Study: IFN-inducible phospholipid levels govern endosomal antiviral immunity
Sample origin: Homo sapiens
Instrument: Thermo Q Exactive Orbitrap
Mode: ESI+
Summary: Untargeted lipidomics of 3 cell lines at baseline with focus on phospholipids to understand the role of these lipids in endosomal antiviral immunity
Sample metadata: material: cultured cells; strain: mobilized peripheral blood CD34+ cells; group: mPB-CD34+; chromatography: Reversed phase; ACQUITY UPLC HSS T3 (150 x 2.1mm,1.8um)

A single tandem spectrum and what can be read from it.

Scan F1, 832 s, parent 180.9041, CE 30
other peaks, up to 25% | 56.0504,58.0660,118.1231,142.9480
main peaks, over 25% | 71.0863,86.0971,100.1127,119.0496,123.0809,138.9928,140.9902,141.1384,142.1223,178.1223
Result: No confident formula. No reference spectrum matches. The spectrum may be mixed.
